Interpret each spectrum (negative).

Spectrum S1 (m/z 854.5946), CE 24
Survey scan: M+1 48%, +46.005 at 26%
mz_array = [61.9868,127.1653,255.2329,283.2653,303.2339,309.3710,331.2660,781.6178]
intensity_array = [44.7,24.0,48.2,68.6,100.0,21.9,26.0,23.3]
assignment = ["","","C16H31O2-","C18H35O2-","C20H31O2-","","",""]
Annotation: Ion formula probably C47H85NO10P-. Confidence 0.86. RT = 14.1 min

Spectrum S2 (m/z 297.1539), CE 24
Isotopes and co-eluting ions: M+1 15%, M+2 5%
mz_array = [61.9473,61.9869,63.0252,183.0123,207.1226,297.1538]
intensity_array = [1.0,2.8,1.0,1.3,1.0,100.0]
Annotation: The ion is C16H25O3S-. This scan alone may not settle the call. RT = 14.1 min

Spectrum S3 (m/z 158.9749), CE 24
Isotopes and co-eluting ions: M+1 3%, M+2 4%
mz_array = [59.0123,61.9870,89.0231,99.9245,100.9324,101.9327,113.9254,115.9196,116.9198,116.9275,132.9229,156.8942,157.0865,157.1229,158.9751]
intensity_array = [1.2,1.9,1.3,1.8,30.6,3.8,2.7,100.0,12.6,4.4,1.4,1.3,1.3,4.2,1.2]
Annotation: Likely inorganic or metal-containing ion. Confidence 0.80. RT = 14.1 min

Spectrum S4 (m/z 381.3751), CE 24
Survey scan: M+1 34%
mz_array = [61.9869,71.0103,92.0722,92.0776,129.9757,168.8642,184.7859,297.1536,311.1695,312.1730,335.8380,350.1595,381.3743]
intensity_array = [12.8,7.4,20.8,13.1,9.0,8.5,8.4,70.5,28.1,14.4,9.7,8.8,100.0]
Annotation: Ion formula probably C25H49O2-. Some main peaks are unassigned, so the spectrum may be mixed. RT = 14.1 min

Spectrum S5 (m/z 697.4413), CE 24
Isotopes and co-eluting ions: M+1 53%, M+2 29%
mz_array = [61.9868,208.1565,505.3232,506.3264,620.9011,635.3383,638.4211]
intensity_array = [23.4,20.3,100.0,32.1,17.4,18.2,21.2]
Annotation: No annotation. RT = 14.2 min

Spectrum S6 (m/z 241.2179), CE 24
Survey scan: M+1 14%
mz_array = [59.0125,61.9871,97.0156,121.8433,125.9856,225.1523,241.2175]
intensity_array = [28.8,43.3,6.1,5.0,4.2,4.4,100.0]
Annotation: Ion formula probably C15H29O2-. May be an in-source fragment. RT = 14.2 min

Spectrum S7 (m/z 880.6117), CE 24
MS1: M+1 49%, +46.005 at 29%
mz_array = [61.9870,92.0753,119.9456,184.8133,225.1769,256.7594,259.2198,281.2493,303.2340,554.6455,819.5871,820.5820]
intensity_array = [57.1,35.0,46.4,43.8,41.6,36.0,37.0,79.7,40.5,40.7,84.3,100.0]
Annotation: Ion formula probably C49H87NO10P-. This scan alone may not settle the call. RT = 14.3 min

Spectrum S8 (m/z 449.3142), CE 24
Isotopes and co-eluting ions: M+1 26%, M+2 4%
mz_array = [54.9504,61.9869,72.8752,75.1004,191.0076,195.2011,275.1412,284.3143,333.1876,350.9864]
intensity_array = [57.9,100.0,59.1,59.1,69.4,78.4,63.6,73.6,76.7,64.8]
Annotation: The ion is C23H45O8-. May be an in-source fragment. Some main peaks are unassigned, so the spectrum may be mixed. RT = 14.3 min

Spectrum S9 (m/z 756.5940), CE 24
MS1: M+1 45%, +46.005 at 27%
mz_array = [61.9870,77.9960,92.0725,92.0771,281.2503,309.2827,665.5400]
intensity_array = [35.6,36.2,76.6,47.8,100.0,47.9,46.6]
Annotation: Ion formula probably C43H83NO7P-. RT = 14.3 min

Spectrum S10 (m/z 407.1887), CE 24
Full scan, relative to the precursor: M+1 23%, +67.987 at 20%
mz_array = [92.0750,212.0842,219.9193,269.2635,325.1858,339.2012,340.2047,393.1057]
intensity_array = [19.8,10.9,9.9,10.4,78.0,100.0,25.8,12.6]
assignment = ["","C14H12O2-•","","","C18H29O3S- loss of C2H3NaO2","C19H31O3S- loss of CHNaO2","",""]
Annotation: Ion formula probably C20H32NaO5S-. Another ion of the same compound would help confirm this. Confidence 0.60. RT = 14.3 min

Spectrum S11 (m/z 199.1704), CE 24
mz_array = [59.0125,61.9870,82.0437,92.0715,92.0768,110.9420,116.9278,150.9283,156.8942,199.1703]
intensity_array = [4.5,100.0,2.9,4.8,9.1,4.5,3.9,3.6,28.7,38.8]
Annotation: Likely inorganic or metal-containing ion. Confidence 0.80. The spectrum may be mixed. RT = 14.3 min

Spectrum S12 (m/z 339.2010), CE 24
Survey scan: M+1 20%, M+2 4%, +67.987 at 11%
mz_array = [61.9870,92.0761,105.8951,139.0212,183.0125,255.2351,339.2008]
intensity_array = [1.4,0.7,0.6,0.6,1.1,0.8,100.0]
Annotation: Ion formula probably C19H31O3S-. This scan alone may not settle the call. RT = 14.3 min

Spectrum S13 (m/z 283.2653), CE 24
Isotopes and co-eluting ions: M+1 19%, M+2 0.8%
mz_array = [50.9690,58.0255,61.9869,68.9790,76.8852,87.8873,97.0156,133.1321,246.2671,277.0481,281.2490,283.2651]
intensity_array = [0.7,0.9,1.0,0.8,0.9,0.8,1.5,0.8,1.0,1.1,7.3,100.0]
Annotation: The ion is C18H35O2-. This scan alone may not settle the call. RT = 14.3 min

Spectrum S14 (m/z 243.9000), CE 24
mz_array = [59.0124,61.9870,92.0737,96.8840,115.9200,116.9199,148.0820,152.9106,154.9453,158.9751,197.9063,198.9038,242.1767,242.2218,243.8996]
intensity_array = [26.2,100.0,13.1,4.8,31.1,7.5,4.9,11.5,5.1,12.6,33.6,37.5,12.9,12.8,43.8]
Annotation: Likely inorganic or metal-containing ion. Confidence 0.80. RT = 14.3 min

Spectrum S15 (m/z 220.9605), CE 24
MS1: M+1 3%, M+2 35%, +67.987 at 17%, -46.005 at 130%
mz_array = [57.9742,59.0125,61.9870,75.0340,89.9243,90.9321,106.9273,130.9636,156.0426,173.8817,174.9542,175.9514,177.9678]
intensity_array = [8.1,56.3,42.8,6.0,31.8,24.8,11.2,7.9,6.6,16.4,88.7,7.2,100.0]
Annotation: Likely inorganic or metal-containing ion. Confidence 0.80. RT = 14.3 min

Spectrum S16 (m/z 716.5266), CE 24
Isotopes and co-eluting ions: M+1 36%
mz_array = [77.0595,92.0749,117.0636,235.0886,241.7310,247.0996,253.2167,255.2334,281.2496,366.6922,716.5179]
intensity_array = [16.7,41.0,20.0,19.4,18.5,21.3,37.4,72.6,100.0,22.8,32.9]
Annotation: Likely the lipid PE 34:1 (C39H76NO8P, [M-H]-). RT = 14.4 min

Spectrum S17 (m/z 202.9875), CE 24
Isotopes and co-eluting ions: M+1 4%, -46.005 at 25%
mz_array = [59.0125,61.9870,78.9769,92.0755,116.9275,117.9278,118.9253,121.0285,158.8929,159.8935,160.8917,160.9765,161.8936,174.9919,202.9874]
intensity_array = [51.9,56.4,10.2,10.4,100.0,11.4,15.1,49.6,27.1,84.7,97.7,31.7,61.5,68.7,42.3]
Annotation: Likely inorganic or metal-containing ion. This scan alone may not settle the call. Confidence 0.78. RT = 14.4 min

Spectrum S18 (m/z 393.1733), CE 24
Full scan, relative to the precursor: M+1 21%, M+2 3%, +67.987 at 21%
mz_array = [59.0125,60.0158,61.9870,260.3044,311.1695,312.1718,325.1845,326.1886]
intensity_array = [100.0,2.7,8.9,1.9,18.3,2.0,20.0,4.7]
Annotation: Ion formula probably C19H30NaO5S-. Another ion of the same compound would help confirm this. RT = 14.4 min

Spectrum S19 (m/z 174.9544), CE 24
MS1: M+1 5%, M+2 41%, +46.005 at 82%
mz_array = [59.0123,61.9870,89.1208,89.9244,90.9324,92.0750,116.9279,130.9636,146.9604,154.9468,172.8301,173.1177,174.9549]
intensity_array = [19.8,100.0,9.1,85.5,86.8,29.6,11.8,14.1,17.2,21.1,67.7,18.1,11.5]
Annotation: Likely inorganic or metal-containing ion. Confidence 0.80. RT = 14.4 min

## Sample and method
Organism or sample type: Homo sapiens
Instrument: Thermo Q Exactive Orbitrap
Material: cultured cells
Strain: mobilized peripheral blood CD34+ cells
Sample: group: mPB-CD34+; chromatography: Reversed phase; ACQUITY UPLC HSS T3 (150 x 2.1mm,1.8um)
Data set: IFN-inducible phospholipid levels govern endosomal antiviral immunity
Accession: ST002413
